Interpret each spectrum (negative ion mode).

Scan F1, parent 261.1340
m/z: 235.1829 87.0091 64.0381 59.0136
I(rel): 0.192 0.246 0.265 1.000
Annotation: Likely formula C12H22O6 ([M-H]-, ion C12H21O6-). The spectrum may be mixed. It comes off at 5 s. CE 30.
Assigned peaks: 87.0091 C3H3O3- | 59.0136 C2H3O2-

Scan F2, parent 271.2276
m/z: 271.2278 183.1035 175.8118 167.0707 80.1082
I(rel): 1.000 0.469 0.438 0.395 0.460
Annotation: Ion formula probably C16H31O3-. The spectrum may be mixed. It comes off at 29 s. CE 30.

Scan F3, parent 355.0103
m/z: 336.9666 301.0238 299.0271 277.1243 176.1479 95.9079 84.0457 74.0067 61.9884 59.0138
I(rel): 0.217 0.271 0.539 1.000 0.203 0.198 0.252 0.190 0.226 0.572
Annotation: No annotation. The spectrum may be mixed. It comes off at 42 s. CE 30.

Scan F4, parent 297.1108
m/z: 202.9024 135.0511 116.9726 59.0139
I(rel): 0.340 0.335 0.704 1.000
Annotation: Ion formula probably C16H18NaO4-. This ion alone may not settle the call. The spectrum may be mixed. It comes off at 44 s. CE 30.

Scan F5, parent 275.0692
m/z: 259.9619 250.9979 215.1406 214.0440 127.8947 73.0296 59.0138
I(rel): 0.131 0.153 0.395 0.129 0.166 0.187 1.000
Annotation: Unknown. The spectrum may be mixed. It comes off at 45 s. CE 30.

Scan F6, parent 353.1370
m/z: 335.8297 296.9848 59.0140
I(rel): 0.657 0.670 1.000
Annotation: The ion is C15H26ClO7-. This ion alone may not settle the call. The spectrum may be mixed. It comes off at 45 s. CE 30.

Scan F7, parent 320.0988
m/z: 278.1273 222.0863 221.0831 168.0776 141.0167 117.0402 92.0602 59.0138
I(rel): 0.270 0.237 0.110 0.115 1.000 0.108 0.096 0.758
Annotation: No confident match or formula. It comes off at 45 s. CE 30.

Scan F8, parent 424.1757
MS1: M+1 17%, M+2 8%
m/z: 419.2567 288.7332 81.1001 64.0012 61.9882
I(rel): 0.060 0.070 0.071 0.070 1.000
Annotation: Candidate ion formulas, none certain: C24H26NO6- 0.50. It comes off at 51 s. CE 30.

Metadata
MS platform: Thermo Orbitrap ID-X Tribrid
Sample metadata: run type: pooled QC; method: negative mode lipidomics, C18; chromatography: Reversed phase; Thermo Accucore Vanquish C18+ UHPLC (100 x 2.1mm, 1.5um); material: Worms
Dataset: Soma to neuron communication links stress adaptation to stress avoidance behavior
